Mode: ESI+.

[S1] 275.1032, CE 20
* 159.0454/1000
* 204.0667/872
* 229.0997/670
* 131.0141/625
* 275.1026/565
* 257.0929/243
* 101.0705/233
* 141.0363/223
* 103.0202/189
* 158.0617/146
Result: Neutral losses: H2O to 257.0929. Fragments with one fitting formula: 101.0705 C4H9N2O+. RT = 10.8 min

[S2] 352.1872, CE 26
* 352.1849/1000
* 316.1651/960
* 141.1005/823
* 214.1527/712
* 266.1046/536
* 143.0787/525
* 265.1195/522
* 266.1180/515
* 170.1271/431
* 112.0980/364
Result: Formula candidates: C14H30N3O5S+, score 0.18. Neutral losses: 2 H2O to 316.1651. Fragments with one fitting formula: 170.1271 C8H16N3O+, 141.1005 C7H13N2O+. RT = 10.8 min

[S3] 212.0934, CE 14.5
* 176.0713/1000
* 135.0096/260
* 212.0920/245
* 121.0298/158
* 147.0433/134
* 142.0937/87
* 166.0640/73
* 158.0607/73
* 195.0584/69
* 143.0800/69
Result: Neutral losses: 2 H2O to 176.0713, C3H9NO2 to 121.0298. Fragments with one fitting formula: 166.0640 C12H8N+. RT = 10.6 min

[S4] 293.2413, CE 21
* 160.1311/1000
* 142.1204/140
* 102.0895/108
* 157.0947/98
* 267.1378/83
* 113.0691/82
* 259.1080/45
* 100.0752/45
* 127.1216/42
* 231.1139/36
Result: [M+H]+ of C14H32N2O4; best candidate, uncertain: Edetol, CC(O)CN(CCN(CC(C)O)CC(C)O)CC(C)O. This spectrum alone may not be enough to confirm it. Estimated probability 0.50. RT = 10.8 min.
Chance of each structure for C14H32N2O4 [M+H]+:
Edetol, CC(O)CN(CCN(CC(C)O)CC(C)O)CC(C)O (0.50)
none of these (0.50)
Peak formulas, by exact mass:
160.1311 = C8H18NO2+ (loss of C6H15NO2)
157.0947 = C7H13N2O2+ (loss of C7H20O2)
142.1204 = C8H16NO+ (loss of C6H17NO3)
127.1216 = C7H15N2+ (loss of C7H18O4)
113.0691 = C5H9N2O+ (loss of C9H24O3)
102.0895 = C5H12NO+ (loss of C9H21NO3)
100.0752 = C5H10NO+ (loss of C9H23NO3)

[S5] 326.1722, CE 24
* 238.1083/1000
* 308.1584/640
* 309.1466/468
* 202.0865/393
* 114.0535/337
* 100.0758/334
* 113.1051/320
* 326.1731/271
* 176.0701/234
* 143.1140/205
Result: Fragments with one fitting formula: 114.0535 C5H8NO2+. RT = 10.7 min

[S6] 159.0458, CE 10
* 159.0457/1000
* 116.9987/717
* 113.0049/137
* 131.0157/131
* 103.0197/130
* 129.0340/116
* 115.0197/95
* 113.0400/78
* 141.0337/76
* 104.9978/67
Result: Tentative composition C7H11O2S+. May be an in-source fragment. Estimated probability 0.90. RT = 10.6 min.
Peak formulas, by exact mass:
159.0457 = C7H11O2S+ (precursor)
131.0157 = C5H7O2S+ (loss of C2H4)
116.9987 = C4H5O2S+ (loss of C3H6)
115.0197 = C5H7OS+ (loss of C2H4O)
113.0400 = C6H9S+ (loss of CH2O2)
113.0049 = C5H5OS+ (loss of C2H6O)
103.0197 = C4H7OS+ (loss of C3H4O)

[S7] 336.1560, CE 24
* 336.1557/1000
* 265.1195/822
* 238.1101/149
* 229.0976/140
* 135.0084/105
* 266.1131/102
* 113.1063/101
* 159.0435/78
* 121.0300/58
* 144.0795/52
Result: Formula candidates: C13H26N3O5S+, score 0.09. Fragments with one fitting formula: 144.0795 C10H10N+, 113.1063 C6H13N2+. RT = 10.7 min

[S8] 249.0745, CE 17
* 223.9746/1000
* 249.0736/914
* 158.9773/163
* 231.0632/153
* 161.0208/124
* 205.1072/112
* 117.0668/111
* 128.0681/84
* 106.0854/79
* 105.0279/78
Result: Neutral losses: H2O to 231.0632. Fragments with one fitting formula: 106.0854 C4H12NO2+. RT = 10.6 min

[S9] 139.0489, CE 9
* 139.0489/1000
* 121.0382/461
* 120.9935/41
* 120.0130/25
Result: Likely formula C6H6N2O2 ([M+H]+, ion C6H7N2O2+). Estimated probability 0.71. RT = 10.9 min.
Chance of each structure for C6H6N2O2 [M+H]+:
Urocanic acid, O=C(O)C=Cc1cnc[nH]1 (0.30)
Nicoxamat, O=C(NO)c1cccnc1 (0.08)
2-aminonicotinic acid, Nc1ncccc1C(=O)O (0.05)
4-aminonicotinic acid, Nc1ccncc1C(=O)O (0.03)
none of these (0.54)
Peak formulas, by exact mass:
139.0489 = C6H7N2O2+ (precursor)
121.0382 = C6H5N2O+ (loss of H2O)

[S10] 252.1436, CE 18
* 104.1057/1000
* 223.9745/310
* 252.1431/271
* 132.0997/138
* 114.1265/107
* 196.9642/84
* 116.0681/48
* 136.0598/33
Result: Fragments with one fitting formula: 114.1265 C7H16N+, 104.1057 C5H14NO+. Often a marker: 104.1057 (choline); isomers are possible. RT = 10.7 min

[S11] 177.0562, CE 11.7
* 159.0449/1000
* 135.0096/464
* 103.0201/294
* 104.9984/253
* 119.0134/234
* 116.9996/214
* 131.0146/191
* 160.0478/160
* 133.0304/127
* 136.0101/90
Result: Reads as aluminium adduct ion (AlC5H12NO4+). Estimated probability 0.73. RT = 10.7 min

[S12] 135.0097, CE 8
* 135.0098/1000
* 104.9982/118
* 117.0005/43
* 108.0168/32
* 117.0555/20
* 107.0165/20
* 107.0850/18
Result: Tentative composition C4H7O3S+. May be an in-source fragment. RT = 10.7 min

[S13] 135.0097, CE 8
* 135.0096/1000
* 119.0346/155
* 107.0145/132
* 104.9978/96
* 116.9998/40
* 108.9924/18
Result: Neutral losses: H2O to 116.9998, CO to 107.0145. RT = 10.9 min

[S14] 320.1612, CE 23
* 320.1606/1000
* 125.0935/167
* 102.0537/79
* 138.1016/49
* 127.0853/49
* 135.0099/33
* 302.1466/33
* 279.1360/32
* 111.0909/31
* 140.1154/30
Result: Fragments with one fitting formula: 138.1016 C7H12N3+, 127.0853 C6H11N2O+, 111.0909 C6H11N2+, 102.0537 C4H8NO2+. RT = 10.6 min

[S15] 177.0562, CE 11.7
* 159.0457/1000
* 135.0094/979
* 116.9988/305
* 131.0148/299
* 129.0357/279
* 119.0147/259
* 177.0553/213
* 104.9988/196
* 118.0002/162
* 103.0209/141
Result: Reads as aluminium adduct ion (AlC5H12NO4+). Estimated probability 0.73. RT = 10.5 min

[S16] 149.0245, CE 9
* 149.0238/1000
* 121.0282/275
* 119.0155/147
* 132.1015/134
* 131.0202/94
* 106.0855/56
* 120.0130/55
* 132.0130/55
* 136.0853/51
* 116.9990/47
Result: Neutral losses: CH4O to 116.9990. RT = 10.6 min

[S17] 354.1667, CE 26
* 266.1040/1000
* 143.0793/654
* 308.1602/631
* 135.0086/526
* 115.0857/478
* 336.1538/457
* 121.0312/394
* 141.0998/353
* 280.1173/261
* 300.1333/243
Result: Neutral losses: CH2O2 to 308.1602. Fragments with one fitting formula: 115.0857 C5H11N2O+. RT = 10.8 min

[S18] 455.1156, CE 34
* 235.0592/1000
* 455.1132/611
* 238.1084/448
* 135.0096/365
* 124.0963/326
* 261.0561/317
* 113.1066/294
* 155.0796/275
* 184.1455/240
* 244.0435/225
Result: Formula candidates: C13H23N6O10S+, score 0.20. Fragments with one fitting formula: 155.0796 C7H11N2O2+, 113.1066 C6H13N2+. RT = 10.6 min

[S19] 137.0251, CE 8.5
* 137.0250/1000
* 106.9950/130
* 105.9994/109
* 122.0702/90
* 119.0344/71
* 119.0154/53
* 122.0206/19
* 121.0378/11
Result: Neutral losses: H2O to 119.0154. RT = 10.5 min

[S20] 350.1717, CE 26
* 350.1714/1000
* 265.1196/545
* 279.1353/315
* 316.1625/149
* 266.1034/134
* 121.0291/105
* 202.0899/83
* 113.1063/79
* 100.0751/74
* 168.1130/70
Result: Reads as iron adduct ion (FeC15H34O5+). Estimated probability 0.57. RT = 10.7 min

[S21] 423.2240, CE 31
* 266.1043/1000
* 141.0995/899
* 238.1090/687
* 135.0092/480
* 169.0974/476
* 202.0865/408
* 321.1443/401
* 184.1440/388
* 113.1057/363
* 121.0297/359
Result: Fragments with one fitting formula: 113.1057 C6H13N2+. RT = 10.6 min

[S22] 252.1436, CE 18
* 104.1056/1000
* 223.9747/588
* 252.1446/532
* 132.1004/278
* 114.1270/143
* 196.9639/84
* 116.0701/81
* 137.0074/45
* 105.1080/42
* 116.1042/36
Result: Fragments with one fitting formula: 132.1004 C6H14NO2+, 114.1270 C7H16N+, 104.1056 C5H14NO+. Often a marker: 104.1056 (choline); isomers are possible. RT = 10.5 min

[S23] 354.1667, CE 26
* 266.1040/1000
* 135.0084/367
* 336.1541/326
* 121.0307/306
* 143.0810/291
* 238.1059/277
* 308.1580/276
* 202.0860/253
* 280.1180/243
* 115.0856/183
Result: Fragments with one fitting formula: 115.0856 C5H11N2O+. RT = 10.6 min

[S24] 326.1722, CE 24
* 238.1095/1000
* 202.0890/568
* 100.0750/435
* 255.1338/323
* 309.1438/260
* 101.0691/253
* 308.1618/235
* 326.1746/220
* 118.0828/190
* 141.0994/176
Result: Neutral losses: H2O to 308.1618. Fragments with one fitting formula: 100.0750 C5H10NO+. RT = 10.9 min

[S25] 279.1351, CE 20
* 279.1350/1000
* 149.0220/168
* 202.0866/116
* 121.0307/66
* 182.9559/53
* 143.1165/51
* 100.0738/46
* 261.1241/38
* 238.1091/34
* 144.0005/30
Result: Neutral losses: H2O to 261.1241. Fragments with one fitting formula: 143.1165 C7H15N2O+. RT = 10.5 min

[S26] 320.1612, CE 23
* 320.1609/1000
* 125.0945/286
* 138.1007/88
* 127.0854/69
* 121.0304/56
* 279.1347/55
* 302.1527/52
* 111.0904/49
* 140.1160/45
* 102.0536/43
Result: Fragments with one fitting formula: 138.1007 C7H12N3+, 127.0854 C6H11N2O+, 125.0945 C8H13O+, 111.0904 C6H11N2+, 102.0536 C4H8NO2+. RT = 10.9 min

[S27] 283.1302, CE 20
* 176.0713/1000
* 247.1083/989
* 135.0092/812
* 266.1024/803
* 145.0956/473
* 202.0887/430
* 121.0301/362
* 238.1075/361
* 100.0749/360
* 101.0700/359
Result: Likely formula C10H22N2O5S ([M+H]+, ion C10H23N2O5S+). Estimated probability 0.76. RT = 10.8 min.
Peak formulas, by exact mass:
266.1024 = C10H20NO5S+ (loss of NH3)
247.1083 = C10H19N2O3S+ (loss of 2 H2O)
238.1075 = C9H20NO4S+ (loss of CH3NO)
145.0956 = C6H13N2O2+ (loss of C4H10O3S)
135.0092 = C4H7O3S+ (loss of C6H16N2O2)
121.0301 = C4H9O2S+ (loss of C6H14N2O3)
101.0700 = C4H9N2O+ (loss of C6H14O4S)
100.0749 = C5H10NO+ (loss of C5H13NO4S)

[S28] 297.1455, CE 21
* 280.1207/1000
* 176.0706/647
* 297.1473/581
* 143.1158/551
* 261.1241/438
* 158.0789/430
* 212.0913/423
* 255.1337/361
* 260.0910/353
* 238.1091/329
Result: Neutral losses: 2 H2O to 261.1241, C2H2O to 255.1337. RT = 10.6 min

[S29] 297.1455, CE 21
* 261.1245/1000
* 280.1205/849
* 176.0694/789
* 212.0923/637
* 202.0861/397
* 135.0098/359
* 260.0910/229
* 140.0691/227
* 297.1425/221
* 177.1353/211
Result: Neutral losses: 2 H2O to 261.1245. RT = 10.4 min

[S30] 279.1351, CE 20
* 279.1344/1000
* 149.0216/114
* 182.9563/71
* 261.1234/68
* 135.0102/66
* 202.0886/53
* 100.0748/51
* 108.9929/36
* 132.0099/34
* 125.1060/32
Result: Neutral losses: H2O to 261.1234. Fragments with one fitting formula: 125.1060 C7H13N2+, 100.0748 C5H10NO+. RT = 10.7 min

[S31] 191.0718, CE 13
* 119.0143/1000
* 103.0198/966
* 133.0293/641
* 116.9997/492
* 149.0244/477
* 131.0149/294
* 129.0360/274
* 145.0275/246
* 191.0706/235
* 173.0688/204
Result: Neutral losses: C3H6 to 149.0244. RT = 10.6 min

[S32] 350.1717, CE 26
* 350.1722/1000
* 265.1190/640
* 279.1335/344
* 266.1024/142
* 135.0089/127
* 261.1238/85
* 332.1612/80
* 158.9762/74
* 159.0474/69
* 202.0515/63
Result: Neutral losses: H2O to 332.1612. RT = 10.5 min

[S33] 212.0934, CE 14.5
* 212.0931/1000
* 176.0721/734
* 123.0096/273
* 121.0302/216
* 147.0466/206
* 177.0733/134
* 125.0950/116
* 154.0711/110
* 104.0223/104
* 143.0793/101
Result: Formula candidates: C7H18NO4S+, score 0.49. Neutral losses: 2 H2O to 176.0721, C3H9NO2 to 121.0302. RT = 10.8 min

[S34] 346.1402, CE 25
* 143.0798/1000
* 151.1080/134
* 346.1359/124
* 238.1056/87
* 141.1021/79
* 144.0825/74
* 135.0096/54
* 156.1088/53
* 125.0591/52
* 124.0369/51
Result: Fragments with one fitting formula: 143.0798 C6H11N2O2+, 125.0591 C7H9O2+. RT = 10.6 min

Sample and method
Species: Homo sapiens
Instrument: Agilent 6550 QTOF
Sample metadata: material: follicular fluid; method: HILIC positive mode; clinical group: unexplained infertility; sample source: Follicular fluid; fertility status: UI
Data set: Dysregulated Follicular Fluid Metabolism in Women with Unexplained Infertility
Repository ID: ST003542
